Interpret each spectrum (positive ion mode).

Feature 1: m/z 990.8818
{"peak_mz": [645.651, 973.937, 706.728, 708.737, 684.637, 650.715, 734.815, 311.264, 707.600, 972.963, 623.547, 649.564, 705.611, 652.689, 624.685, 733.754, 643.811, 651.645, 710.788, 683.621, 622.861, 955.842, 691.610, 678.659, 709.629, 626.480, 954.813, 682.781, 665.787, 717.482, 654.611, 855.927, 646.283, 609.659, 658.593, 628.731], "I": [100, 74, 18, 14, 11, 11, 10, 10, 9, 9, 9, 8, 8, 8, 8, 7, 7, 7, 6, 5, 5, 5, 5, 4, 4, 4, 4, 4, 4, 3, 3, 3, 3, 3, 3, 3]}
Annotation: Ion formula probably C65H116NO5+. This scan alone may not settle the call. Observed at 72.7 min.

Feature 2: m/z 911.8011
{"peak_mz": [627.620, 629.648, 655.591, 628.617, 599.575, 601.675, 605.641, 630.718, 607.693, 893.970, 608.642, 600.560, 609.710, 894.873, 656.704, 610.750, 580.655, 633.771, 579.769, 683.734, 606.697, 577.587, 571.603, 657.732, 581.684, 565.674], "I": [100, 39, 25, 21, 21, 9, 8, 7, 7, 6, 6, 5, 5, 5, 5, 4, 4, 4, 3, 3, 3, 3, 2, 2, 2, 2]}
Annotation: Composition C57H108NaO6+; not identified further. This scan alone may not settle the call. Observed at 72.6 min.

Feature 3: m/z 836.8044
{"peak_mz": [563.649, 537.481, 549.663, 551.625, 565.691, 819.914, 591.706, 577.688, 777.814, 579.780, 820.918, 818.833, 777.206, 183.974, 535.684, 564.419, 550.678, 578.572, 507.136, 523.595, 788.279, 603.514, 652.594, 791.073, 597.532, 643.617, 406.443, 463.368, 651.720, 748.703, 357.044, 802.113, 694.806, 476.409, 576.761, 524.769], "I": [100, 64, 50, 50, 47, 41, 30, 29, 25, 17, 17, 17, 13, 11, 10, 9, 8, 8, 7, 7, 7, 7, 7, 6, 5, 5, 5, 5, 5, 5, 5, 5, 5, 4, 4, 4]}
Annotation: Ion formula probably C53H106NO5+. Observed at 72.9 min.

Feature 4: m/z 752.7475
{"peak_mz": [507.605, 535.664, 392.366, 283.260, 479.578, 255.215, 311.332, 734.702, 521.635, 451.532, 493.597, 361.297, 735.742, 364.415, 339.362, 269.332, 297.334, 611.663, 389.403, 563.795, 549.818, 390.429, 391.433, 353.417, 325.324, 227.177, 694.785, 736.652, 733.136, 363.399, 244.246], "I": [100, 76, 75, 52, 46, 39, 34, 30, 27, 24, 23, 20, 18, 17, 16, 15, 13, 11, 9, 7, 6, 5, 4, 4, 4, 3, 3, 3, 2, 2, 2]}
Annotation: Ion formula probably C48H98NO4+. This scan alone may not settle the call. Observed at 72.7 min.

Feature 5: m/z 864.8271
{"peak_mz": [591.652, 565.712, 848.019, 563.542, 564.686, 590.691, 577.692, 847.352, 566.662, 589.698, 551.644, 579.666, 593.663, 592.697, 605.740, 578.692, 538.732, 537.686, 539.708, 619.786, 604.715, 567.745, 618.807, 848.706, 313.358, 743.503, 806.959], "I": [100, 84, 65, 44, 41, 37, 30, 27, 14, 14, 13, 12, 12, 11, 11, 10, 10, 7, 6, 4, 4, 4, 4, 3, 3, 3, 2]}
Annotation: Ion formula probably C55H108NO5+. What was isolated is the M+2 isotope of that ion. Observed at 72.5 min.

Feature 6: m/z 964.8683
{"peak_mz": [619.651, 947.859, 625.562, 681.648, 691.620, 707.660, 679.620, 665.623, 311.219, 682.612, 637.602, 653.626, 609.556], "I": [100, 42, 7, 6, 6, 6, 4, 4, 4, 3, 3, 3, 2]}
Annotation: Ion formula probably C63H114NO5+. This scan alone may not settle the call. Observed at 72.6 min.

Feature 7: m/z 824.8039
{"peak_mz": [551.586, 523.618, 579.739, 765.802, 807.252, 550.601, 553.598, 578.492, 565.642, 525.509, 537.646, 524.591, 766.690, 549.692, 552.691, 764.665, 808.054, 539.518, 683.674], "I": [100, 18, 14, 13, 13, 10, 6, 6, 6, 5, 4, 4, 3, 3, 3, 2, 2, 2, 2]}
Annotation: Ion formula probably C52H106NO5+. Observed at 72.8 min.

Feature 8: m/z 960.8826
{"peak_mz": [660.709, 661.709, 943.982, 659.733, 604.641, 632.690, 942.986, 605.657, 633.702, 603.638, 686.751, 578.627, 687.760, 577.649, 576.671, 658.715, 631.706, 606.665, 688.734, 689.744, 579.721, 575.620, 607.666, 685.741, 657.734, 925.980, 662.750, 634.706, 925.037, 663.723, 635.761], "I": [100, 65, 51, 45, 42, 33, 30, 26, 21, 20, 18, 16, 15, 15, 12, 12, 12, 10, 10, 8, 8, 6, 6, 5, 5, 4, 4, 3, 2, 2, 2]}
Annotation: Composition C61H116NO6+; not identified further. What was isolated is the M+2 isotope of that ion. Observed at 72.5 min.

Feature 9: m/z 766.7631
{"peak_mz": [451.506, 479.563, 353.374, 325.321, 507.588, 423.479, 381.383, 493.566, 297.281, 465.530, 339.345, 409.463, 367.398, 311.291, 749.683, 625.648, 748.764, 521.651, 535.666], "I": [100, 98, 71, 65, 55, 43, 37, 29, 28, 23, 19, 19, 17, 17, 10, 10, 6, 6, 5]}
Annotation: Ion formula probably C49H100NO4+. Observed at 72.8 min.

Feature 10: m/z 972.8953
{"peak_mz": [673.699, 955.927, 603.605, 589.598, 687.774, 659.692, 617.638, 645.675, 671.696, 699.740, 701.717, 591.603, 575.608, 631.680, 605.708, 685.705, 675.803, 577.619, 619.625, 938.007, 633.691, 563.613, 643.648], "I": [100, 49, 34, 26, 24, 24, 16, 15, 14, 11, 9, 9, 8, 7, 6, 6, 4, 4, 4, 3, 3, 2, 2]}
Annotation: Ion formula probably C62H118NO6+. This scan alone may not settle the call. Observed at 72.8 min.

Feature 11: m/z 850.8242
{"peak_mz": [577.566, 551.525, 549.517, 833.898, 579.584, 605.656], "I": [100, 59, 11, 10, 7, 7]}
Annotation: Ion formula probably C54H108NO5+. This scan alone may not settle the call. Observed at 72.6 min.

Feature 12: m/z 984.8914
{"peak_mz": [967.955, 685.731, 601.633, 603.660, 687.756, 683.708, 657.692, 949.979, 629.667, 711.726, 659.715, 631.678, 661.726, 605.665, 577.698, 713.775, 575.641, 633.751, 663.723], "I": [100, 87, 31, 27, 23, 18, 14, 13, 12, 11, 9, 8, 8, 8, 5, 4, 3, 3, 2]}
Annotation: Ion formula probably C63H118NO6+. Observed at 72.6 min.

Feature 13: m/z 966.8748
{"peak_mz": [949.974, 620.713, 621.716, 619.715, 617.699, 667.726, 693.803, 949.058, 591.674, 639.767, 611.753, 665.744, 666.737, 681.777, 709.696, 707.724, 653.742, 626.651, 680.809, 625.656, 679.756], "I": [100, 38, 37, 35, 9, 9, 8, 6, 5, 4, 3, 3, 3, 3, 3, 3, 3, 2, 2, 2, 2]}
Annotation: Ion formula probably C63H114NO5+. What was isolated is the M+2 isotope of that ion. Observed at 72.7 min.

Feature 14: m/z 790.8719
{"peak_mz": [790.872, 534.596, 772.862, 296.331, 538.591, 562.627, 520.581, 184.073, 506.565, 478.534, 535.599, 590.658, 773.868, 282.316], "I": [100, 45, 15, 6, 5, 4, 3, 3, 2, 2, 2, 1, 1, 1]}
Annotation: [M+H]+ of C54H111NO; a weak lead is N,N-dioctadecyloctadecan-1-amine oxide, CCCCCCCCCCCCCCCCCC[N+]([O-])(CCCCCCCCCCCCCCCCCC)CCCCCCCCCCCCCCCCCC or something close to it. Estimated probability 0.59. Observed at 72.7 min.
Structure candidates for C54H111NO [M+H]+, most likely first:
N,N-dioctadecyloctadecan-1-amine oxide, CCCCCCCCCCCCCCCCCC[N+]([O-])(CCCCCCCCCCCCCCCCCC)CCCCCCCCCCCCCCCCCC: 0.59
other: 0.41
Annotated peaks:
790.872 C54H112NO+ (precursor)
772.862 C54H110N+
562.627 C39H80N+
538.591 C36H76NO+
534.596 C37H76N+
520.581 C36H74N+
506.565 C35H72N+
478.534 C33H68N+
296.331 C20H42N+

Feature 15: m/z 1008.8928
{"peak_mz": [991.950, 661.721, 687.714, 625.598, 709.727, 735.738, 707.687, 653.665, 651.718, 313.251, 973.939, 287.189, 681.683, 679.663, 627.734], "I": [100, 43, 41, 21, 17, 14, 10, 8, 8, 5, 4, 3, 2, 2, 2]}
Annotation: Ion formula probably C65H118NO6+. Observed at 72.5 min.

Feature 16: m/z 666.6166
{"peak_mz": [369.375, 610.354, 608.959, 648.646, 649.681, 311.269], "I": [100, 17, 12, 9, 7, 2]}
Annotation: Ion formula probably C45H80NO2+. This scan alone may not settle the call. Observed at 72.6 min.

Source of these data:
Organism or sample type: Homo sapiens
Instrument: LTQ Orbitrap Velos
Preparation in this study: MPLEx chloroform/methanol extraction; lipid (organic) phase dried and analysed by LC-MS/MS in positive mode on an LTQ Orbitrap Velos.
Method: lipidomics, positive mode
Time: 3 hours
Treatment: MERS-CoV delta35 mutant infection
Material: Calu-3 2B4 cells
Study: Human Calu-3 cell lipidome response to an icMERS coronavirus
